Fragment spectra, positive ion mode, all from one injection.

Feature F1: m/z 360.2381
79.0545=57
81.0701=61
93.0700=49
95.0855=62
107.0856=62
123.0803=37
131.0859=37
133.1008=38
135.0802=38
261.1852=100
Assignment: Best ion formula, uncertain: C18H34NO6+. Another ion of the same compound would help confirm this. RT = 3.4 min.
Peak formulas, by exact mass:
  79.0545 = C6H7+
  81.0701 = C6H9+
  93.0700 = C7H9+
  95.0855 = C7H11+
  107.0856 = C8H11+
  123.0803 = C8H11O+
  131.0859 = C10H11+
  133.1008 = C10H13+
  135.0802 = C9H11O+
  261.1852 = C17H25O2+ loss of CH9NO4

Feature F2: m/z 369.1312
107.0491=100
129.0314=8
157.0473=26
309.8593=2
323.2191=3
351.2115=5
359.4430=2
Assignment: Small ions: 107.0491 C7H7O+. Formula candidates: C19H22NaO6+ (74% of fragment height). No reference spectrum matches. RT = 3.6 min

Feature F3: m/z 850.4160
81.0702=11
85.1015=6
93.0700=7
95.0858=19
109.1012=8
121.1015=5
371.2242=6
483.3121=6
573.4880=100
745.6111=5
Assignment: Small ions: 109.1012 C8H13+, 95.0858 C7H11+, 93.0700 C7H9+, 85.1015 C6H13+, 81.0702 C6H9+. Formula: undetermined. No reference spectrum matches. RT = 3.8 min

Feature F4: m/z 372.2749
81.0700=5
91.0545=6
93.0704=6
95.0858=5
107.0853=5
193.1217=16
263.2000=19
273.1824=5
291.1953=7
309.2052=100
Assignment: C20H38NO5+; most likely C20H34O5 as [M+NH4]+. No structure assigned. Likely class: Fatty Acyls. RT = 3.8 min.
Peak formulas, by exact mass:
  81.0700 = C6H9+
  91.0545 = C7H7+
  93.0704 = C7H9+
  95.0858 = C7H11+
  107.0853 = C8H11+
  193.1217 = C12H17O2+
  263.2000 = C17H27O2+
  291.1953 = C18H27O3+ loss of C2H11NO2
  309.2052 = C18H29O4+ loss of C2H9NO

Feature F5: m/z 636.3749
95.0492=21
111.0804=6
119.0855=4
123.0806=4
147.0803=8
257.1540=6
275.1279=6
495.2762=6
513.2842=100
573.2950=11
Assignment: Small ions: 111.0804 C7H11O+, 95.0492 C6H7O+. Formula: undetermined. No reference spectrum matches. RT = 3.8 min

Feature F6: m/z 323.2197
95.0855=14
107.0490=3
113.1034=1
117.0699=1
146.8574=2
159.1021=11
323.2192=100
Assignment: Small ions: 159.1021 C8H15O3+, 117.0699 C9H9+, 95.0855 C7H11+. Formula candidates: C17H32NaO4+ (80% of fragment height). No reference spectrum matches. RT = 4.0 min

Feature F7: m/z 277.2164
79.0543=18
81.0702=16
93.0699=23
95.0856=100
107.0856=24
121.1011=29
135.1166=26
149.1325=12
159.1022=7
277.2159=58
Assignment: Likely the lipid FA 18:3;O (C18H30O3, [M+H-H2O]+). RT = 4.6 min.
Peak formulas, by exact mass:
  79.0543 = C6H7+
  81.0702 = C6H9+
  93.0699 = C7H9+
  95.0856 = C7H11+
  107.0856 = C8H11+
  135.1166 = C10H15+
  149.1325 = C11H17+
  277.2159 = C18H29O2+ (precursor)

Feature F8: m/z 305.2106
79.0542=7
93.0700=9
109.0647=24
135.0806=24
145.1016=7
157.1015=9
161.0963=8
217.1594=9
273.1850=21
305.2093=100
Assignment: Mass differences fit CH4O to 273.1850. Small ions: 157.1015 C12H13+, 145.1016 C11H13+, 135.0806 C9H11O+, 109.0647 C7H9O+, 93.0700 C7H9+, 79.0542 C6H7+. Formula: undetermined. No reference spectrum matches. RT = 4.9 min

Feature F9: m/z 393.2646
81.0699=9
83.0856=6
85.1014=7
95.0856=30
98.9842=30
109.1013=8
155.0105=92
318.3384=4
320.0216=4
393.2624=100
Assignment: Small ions: 109.1013 C8H13+, 95.0856 C7H11+, 85.1014 C6H13+, 83.0856 C6H11+, 81.0699 C6H9+. Formula: undetermined. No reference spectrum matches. RT = 5.0 min

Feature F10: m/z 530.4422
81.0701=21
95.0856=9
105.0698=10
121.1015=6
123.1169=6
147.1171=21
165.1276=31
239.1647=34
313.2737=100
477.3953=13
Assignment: Best ion formula, uncertain: C30H60NO6+. RT = 5.9 min.
Peak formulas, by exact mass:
  81.0701 = C6H9+
  95.0856 = C7H11+
  105.0698 = C8H9+
  123.1169 = C9H15+
  147.1171 = C11H15+
  165.1276 = C11H17O+
  239.1647 = C14H23O3+
  313.2737 = C19H37O3+
  477.3953 = C30H53O4+ loss of 2 H2O + NH3

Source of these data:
Species: Cucumis melo
MS platform: Q Exactive
Material: root, middle section
Time: 5 days
Data set: bacterized roots
